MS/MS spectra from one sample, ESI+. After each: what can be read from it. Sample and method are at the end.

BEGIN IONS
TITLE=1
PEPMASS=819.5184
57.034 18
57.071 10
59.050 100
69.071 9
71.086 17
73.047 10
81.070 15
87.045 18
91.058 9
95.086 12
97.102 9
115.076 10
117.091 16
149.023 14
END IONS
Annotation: Low-mass fragments fit 117.091 C6H13O2+, 115.076 C6H11O2+, 97.102 C7H13+, 95.086 C7H11+, 87.045 C4H7O2+, 81.070 C6H9+, 71.086 C5H11+, 69.071 C5H9+, 59.050 C3H7O+, 57.034 C3H5O+. RT 2995 s.

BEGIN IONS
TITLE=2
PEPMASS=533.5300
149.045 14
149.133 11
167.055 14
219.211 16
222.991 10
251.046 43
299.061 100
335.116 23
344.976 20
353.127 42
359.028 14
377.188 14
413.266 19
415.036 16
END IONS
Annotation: Low-mass fragments fit 149.133 C11H17+. RT 2990 s.

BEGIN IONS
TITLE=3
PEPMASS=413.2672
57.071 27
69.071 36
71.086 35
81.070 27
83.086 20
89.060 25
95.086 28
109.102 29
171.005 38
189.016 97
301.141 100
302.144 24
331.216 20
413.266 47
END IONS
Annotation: Low-mass fragments fit 109.102 C8H13+, 95.086 C7H11+, 89.060 C4H9O2+, 83.086 C6H11+, 81.070 C6H9+, 69.071 C5H9+, 57.071 C4H9+. Possible markers: 89.060 (polyethylene glycol unit). RT 2993 s.

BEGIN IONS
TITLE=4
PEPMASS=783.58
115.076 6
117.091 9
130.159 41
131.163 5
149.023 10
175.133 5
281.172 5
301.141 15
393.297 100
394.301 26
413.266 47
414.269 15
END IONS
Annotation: Low-mass fragments fit 130.159 C8H20N+, 117.091 C6H13O2+, 115.076 C6H11O2+. RT 2997 s.

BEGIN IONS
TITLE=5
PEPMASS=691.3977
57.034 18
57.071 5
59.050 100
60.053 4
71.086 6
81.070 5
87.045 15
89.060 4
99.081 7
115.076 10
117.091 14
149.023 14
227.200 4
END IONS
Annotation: Low-mass fragments fit 117.091 C6H13O2+, 115.076 C6H11O2+, 99.081 C6H11O+, 87.045 C4H7O2+, 81.070 C6H9+, 71.086 C5H11+, 59.050 C3H7O+, 57.034 C3H5O+. RT 2998 s.

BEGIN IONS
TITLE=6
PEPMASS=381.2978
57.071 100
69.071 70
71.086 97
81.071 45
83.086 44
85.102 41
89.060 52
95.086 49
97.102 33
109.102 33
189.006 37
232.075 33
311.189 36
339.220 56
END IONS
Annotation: Low-mass fragments fit 109.102 C8H13+, 97.102 C7H13+, 95.086 C7H11+, 89.060 C4H9O2+, 85.102 C6H13+, 83.086 C6H11+, 81.071 C6H9+, 71.086 C5H11+, 69.071 C5H9+, 57.071 C4H9+. Possible markers: 89.060 (polyethylene glycol unit). RT 2993 s.

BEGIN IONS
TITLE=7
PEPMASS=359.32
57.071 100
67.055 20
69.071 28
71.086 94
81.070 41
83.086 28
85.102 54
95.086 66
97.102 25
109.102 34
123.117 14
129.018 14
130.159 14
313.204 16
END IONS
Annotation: Low-mass fragments fit 130.159 C8H20N+, 123.117 C9H15+, 109.102 C8H13+, 97.102 C7H13+, 95.086 C7H11+, 85.102 C6H13+, 83.086 C6H11+, 81.070 C6H9+, 71.086 C5H11+, 69.071 C5H9+, 67.055 C5H7+, 57.071 C4H9+. RT 2998 s.

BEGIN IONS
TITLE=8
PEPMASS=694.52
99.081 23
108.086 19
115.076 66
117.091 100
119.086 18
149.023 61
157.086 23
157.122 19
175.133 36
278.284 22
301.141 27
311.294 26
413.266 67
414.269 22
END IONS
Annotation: Low-mass fragments fit 119.086 C9H11+, 117.091 C6H13O2+, 115.076 C6H11O2+, 99.081 C6H11O+. RT 2987 s.

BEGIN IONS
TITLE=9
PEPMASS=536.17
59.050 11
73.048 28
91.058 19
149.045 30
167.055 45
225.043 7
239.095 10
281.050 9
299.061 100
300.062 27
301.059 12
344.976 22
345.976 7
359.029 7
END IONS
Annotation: Reads as siloxane background ion. RT 2993 s.

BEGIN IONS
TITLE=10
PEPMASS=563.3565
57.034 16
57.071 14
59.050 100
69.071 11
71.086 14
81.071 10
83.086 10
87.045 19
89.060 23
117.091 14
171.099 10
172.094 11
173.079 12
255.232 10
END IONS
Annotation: Low-mass fragments fit 117.091 C6H13O2+, 89.060 C4H9O2+, 87.045 C4H7O2+, 83.086 C6H11+, 81.071 C6H9+, 71.086 C5H11+, 69.071 C5H9+, 59.050 C3H7O+, 57.034 C3H5O+. Possible markers: 89.060 (polyethylene glycol unit). RT 2987 s.

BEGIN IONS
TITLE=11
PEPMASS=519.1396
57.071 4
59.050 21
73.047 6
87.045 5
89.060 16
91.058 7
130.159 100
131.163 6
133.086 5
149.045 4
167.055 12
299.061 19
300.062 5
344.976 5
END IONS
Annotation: Reads as siloxane background ion. A better scan would help confirm this. RT 2987 s.

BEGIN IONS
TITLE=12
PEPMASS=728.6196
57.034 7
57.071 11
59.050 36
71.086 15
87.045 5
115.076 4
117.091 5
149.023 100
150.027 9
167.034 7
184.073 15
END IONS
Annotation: Low-mass fragments fit 117.091 C6H13O2+, 87.045 C4H7O2+, 71.086 C5H11+, 59.050 C3H7O+, 57.071 C4H9+, 57.034 C3H5O+. RT 2990 s.

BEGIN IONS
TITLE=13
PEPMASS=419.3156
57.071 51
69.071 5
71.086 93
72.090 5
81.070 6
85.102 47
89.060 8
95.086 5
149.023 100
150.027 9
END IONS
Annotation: Low-mass fragments fit 95.086 C7H11+, 89.060 C4H9O2+, 85.102 C6H13+, 81.070 C6H9+, 71.086 C5H11+, 69.071 C5H9+, 57.071 C4H9+. RT 2998 s.

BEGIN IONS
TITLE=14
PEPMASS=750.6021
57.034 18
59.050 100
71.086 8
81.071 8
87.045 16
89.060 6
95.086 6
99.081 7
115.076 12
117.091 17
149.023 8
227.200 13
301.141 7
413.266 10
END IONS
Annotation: Low-mass fragments fit 117.091 C6H13O2+, 115.076 C6H11O2+, 99.081 C6H11O+, 95.086 C7H11+, 89.060 C4H9O2+, 87.045 C4H7O2+, 81.071 C6H9+, 71.086 C5H11+, 59.050 C3H7O+. RT 2991 s.

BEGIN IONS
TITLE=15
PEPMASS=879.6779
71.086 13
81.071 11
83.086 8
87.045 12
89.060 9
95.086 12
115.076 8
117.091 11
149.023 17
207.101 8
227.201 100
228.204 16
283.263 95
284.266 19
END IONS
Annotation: Low-mass fragments fit 117.091 C6H13O2+, 115.076 C6H11O2+, 95.086 C7H11+, 89.060 C4H9O2+, 87.045 C4H7O2+, 83.086 C6H11+, 81.071 C6H9+, 71.086 C5H11+. RT 2990 s.

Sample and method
Source: Theonella swinhoei
Mass spectrometer: Q Exactive
Study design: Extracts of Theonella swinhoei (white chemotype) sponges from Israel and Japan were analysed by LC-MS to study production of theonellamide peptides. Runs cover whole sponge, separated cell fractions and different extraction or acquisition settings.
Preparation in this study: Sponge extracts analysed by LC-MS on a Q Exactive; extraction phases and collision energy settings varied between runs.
Dataset: Theonella swinhoei (white chemotype)
